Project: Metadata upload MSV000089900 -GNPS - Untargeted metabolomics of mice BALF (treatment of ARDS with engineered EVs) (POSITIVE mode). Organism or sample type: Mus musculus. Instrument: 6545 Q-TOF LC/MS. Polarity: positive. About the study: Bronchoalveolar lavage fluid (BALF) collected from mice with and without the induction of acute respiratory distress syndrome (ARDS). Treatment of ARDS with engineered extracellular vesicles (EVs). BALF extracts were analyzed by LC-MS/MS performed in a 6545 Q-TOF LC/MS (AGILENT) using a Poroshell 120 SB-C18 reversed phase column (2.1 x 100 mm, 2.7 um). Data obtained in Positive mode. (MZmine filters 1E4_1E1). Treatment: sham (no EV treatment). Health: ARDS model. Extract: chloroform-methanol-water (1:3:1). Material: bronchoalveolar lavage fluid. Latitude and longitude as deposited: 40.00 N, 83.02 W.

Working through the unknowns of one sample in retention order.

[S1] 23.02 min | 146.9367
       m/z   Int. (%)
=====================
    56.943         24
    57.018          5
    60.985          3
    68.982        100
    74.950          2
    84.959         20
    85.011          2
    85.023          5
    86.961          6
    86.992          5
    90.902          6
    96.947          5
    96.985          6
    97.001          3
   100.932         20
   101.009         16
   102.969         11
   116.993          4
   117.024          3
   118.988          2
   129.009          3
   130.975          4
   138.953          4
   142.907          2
Reads as inorganic or metal-containing ion.

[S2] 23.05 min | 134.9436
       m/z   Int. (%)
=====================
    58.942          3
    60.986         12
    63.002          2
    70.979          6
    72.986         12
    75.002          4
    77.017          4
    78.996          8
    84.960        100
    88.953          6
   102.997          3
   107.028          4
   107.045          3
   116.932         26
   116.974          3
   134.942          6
Reads as inorganic or metal-containing ion.

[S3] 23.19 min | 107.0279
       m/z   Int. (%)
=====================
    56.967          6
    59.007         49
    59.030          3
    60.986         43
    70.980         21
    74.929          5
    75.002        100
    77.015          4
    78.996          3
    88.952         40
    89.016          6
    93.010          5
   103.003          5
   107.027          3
Mass differences fit CH4O to 75.002, C2H6O to 60.986.

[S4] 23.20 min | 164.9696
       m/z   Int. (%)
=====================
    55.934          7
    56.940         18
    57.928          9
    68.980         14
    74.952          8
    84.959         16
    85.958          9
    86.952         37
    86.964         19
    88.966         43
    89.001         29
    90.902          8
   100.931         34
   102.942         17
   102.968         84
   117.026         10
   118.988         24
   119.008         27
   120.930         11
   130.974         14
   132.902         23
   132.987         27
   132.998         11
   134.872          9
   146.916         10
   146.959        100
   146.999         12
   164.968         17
Ion formula probably C3H2ClN2O4+. Much of the strong signal is not assigned to this ion.

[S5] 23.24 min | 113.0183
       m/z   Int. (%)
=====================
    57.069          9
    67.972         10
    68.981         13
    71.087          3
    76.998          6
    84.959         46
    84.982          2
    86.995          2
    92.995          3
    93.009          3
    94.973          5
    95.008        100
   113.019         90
Mass differences fit H2O to 95.008.

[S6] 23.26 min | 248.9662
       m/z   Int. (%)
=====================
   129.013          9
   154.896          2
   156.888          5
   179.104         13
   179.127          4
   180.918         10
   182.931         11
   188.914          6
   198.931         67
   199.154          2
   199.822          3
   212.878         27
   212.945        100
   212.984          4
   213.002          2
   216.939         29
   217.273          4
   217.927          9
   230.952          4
Reads as inorganic or metal-containing ion.

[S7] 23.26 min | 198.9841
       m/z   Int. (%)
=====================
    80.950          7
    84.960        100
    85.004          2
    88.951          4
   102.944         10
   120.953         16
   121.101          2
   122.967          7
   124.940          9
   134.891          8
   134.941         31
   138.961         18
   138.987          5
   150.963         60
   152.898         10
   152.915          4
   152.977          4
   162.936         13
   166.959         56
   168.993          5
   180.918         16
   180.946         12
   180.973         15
Reads as inorganic or metal-containing ion.

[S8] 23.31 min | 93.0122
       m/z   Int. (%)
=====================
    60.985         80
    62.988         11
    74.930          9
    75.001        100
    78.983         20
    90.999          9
Ion CH5N2OS+, likely [M+H]+ of CH4N2OS; structure open.
Possible structures for CH4N2OS [M+H]+ (probability): hydroxythiourea, NC(=S)NO, p=7% | diazenyl-methyl-oxidosulfanium, C[S+]([O-])N=N, p=7% | hydroxy (1E)-N-aminomethanimidothioate, NN=CSO, p=4% | hydroxy carbamimidothioate, N=C(N)SO, p=3% | methoxysulfanyldiazene, COSN=N, p=3% | not listed, p=76%

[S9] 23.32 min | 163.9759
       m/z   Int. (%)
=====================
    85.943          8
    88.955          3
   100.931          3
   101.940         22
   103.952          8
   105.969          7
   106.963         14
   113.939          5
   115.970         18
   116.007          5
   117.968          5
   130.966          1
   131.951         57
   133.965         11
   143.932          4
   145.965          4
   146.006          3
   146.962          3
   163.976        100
Reads as inorganic or metal-containing ion.

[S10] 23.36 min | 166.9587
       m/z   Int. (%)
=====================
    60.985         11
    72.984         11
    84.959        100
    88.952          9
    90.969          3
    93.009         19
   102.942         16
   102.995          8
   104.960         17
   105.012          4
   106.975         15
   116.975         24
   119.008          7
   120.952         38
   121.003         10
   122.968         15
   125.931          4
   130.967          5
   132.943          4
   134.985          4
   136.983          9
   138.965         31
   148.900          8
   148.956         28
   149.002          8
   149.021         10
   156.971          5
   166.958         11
Reads as inorganic or metal-containing ion.

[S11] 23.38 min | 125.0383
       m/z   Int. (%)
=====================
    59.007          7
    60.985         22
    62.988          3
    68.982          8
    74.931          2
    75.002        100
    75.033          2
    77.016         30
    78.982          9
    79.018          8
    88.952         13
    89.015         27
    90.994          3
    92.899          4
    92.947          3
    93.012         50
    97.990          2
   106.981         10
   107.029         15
Probably not a sample metabolite as such: aluminium adduct ion, AlC2H10O4+.

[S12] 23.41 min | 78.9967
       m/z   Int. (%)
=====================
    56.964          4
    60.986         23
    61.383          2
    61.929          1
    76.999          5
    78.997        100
Reads as inorganic or metal-containing ion. A better scan would help confirm this.

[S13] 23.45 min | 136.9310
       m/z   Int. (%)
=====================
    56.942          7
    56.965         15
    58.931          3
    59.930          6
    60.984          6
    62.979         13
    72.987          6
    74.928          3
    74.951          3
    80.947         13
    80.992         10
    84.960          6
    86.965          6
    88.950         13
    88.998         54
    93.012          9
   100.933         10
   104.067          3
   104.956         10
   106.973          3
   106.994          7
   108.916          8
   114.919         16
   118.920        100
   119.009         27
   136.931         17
Reads as inorganic or metal-containing ion.

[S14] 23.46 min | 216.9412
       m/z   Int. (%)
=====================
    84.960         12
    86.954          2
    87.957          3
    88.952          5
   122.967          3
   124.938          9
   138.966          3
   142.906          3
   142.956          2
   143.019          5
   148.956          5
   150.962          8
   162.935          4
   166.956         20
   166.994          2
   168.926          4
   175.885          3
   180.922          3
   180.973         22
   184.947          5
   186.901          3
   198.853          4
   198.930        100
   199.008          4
Reads as inorganic or metal-containing ion.

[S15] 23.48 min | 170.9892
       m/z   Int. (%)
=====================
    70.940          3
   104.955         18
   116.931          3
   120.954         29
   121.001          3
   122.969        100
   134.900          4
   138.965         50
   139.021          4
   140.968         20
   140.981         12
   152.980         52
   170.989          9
Reads as inorganic or metal-containing ion.

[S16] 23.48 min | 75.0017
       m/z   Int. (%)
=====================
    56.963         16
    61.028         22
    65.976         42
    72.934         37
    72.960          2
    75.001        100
Reads as inorganic or metal-containing ion.

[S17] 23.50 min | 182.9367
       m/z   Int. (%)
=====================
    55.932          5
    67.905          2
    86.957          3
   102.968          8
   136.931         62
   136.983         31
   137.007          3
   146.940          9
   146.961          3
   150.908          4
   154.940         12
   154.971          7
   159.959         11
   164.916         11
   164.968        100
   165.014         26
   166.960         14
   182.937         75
Reads as inorganic or metal-containing ion.

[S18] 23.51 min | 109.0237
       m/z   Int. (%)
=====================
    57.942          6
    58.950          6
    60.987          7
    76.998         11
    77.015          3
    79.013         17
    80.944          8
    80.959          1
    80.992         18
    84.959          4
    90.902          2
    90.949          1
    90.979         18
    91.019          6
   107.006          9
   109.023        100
Mass differences fit C2H4 to 80.992, CH2O to 79.013, CH4O to 76.998.

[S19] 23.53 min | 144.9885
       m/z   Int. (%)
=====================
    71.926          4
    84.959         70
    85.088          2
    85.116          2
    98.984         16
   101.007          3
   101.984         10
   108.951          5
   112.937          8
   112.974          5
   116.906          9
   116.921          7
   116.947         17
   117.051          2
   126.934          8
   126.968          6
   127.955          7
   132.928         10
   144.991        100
Mass differences fit HNCO to 101.984, CH2O2 to 98.984.
